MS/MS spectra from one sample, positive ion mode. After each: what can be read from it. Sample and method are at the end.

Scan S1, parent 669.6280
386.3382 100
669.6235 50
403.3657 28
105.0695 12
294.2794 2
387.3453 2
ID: [M+H]+ of C44H80N2O2; a weak lead is CCCCCCCCCCCCCCCCCC(=O)NCc1cccc(CNC(=O)CCCCCCCCCCCCCCCCC)c1 or something close to it. Confidence 0.61. It comes off at 743 s.
Ranked candidates for C44H80N2O2 [M+H]+: CCCCCCCCCCCCCCCCCC(=O)NCc1cccc(CNC(=O)CCCCCCCCCCCCCCCCC)c1 0.61; other 0.39
Assigned peaks: 669.6235 = C44H81N2O2+ (precursor); 403.3657 = C26H47N2O+; 386.3382 = C26H44NO+; 105.0695 = C8H9+

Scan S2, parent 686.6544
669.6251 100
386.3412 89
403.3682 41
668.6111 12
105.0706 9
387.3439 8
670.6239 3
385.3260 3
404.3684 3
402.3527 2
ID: C44H84N3O2+; most likely C44H80N2O2 as [M+NH4]+. No structure assigned. Confidence 0.80. It comes off at 743 s.
Ranked candidates for C44H80N2O2 [M+NH4]+: CCCCCCCCCCCCCCCCCC(=O)NCc1cccc(CNC(=O)CCCCCCCCCCCCCCCCC)c1 0.48; CCCCCCCCCCCCCCCCCC(=O)NCc1ccc(CNC(=O)CCCCCCCCCCCCCCCCC)cc1 0.03; other 0.49
Assigned peaks: 669.6251 = C44H81N2O2+ (loss of NH3); 403.3682 = C26H47N2O+; 386.3412 = C26H44NO+; 105.0706 = C8H9+

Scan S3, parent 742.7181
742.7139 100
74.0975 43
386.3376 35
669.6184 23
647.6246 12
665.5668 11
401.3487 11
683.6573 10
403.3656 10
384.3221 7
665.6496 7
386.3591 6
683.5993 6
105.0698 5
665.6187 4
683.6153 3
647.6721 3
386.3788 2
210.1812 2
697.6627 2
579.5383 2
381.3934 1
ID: Candidate ion formulas, none certain: C48H92N3O2+ 0.53. Assuming C48H92N3O2+: fragment formulas: 697.6627 C46H85N2O2+, 647.6721 C44H87O2+, 647.6246 C45H79N2+, 403.3656 C26H47N2O+, 401.3487 C26H45N2O+, 386.3788 C27H48N+, 386.3376 C26H44NO+, 384.3221 C26H42NO+, 105.0698 C8H9+, 74.0975 C4H12N+. It comes off at 743 s.

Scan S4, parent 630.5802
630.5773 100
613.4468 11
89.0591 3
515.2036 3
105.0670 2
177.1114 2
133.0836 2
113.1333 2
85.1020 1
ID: Ion formula C39H77NNaO3+; adduct and structure open. This ion alone may not settle the call. It comes off at 743 s.

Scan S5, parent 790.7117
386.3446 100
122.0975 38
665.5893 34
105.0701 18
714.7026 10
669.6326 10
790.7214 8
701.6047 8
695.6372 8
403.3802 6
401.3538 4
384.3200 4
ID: Fragments with one fitting formula: 122.0975 C8H12N+, 105.0701 C8H9+. It comes off at 744 s.

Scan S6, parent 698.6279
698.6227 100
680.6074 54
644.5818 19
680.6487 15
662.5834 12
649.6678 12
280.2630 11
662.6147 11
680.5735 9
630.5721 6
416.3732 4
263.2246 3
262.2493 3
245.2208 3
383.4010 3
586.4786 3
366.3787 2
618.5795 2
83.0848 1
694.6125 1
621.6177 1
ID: Tentative composition C42H84NO6+. It comes off at 745 s.

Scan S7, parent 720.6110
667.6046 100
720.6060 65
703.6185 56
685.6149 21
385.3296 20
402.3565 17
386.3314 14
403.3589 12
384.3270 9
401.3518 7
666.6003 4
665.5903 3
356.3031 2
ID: Tentative composition C42H83NNaO6+. This ion alone may not settle the call. Confidence 0.69. It comes off at 746 s.
Assigned peaks: 720.6060 = C42H83NNaO6+ (precursor); 402.3565 = C23H48NO4+; 385.3296 = C23H45O4+

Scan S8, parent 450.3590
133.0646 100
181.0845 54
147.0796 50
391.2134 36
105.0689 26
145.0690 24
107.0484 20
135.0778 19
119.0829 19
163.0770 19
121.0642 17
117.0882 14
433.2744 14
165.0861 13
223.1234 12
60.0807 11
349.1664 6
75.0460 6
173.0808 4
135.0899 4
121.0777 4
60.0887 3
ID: Tentative composition C27H48NO4+. Confidence 0.53. It comes off at 748 s.
Assigned peaks: 181.0845 = C10H13O3+; 173.0808 = C8H13O4+; 147.0796 = C10H11O+; 133.0646 = C9H9O+; 121.0642 = C8H9O+; 107.0484 = C7H7O+; 105.0689 = C8H9+; 60.0807 = C3H10N+

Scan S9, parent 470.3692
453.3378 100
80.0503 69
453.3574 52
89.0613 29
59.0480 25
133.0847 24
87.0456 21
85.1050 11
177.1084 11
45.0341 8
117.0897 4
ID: Tentative composition C23H52NO8+. This spectrum alone may not be enough to confirm it. Confidence 0.56. It comes off at 748 s.
Assigned peaks: 453.3378 = C23H49O8+ (loss of NH3); 133.0847 = C6H13O3+; 117.0897 = C6H13O2+; 89.0613 = C4H9O2+; 87.0456 = C4H7O2+; 59.0480 = C3H7O+; 45.0341 = C2H5O+

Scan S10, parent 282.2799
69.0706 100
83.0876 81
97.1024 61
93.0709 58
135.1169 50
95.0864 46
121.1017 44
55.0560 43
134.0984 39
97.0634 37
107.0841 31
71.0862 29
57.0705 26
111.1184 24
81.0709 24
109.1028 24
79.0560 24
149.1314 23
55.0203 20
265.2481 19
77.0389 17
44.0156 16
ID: Ion formula C18H36NO+; adduct and structure open. Class: Fatty Acyls. Confidence 1.00. It comes off at 748 s.
Assigned peaks: 149.1314 = C11H17+; 135.1169 = C10H15+; 121.1017 = C9H13+; 107.0841 = C8H11+; 97.1024 = C7H13+; 97.0634 = C6H9O+; 95.0864 = C7H11+; 93.0709 = C7H9+; 81.0709 = C6H9+; 77.0389 = C6H5+; 71.0862 = C5H11+; 69.0706 = C5H9+; 57.0705 = C4H9+

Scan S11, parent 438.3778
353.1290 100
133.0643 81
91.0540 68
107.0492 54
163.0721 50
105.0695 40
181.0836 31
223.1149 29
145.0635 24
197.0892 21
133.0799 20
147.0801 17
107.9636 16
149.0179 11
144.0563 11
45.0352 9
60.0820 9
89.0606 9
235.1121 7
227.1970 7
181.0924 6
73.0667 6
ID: Fragments with one fitting formula: 89.0606 C4H9O2+, 60.0820 C3H10N+. It comes off at 753 s.

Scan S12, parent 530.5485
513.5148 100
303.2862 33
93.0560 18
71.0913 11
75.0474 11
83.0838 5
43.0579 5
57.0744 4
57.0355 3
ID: Ion formula C33H72NO3+; adduct and structure open. It comes off at 754 s.

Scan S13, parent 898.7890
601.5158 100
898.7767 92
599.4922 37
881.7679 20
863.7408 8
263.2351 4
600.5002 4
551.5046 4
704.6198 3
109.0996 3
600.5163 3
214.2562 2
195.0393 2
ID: Tentative composition C57H104NO6+. Class: Glycerolipids. A better scan would help confirm this. Confidence 0.80. It comes off at 755 s.
Assigned peaks: 898.7767 = C57H104NO6+ (precursor); 863.7408 = C57H99O5+ (loss of H2O + NH3); 601.5158 = C39H69O4+; 600.5002 = C38H66NO4+; 551.5046 = C35H67O4+; 263.2351 = C18H31O+

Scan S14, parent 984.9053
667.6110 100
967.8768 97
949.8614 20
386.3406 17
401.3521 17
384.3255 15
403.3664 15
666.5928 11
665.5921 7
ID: Neutral losses: NH3 to 967.8768, H2O + NH3 to 949.8614. It comes off at 758 s.

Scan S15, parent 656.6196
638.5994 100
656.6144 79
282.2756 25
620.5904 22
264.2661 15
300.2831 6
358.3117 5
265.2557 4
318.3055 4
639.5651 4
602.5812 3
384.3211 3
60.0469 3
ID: Ion formula C40H82NO5+; adduct and structure open. A better scan would help confirm this. It comes off at 760 s.

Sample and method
Source given for the study: unidentified soil organisms
MS platform: TripleTOF 5600
Study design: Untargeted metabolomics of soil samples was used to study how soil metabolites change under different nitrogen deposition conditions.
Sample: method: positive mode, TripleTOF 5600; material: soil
Data set: Nitrogen deposition soil samples
Accession: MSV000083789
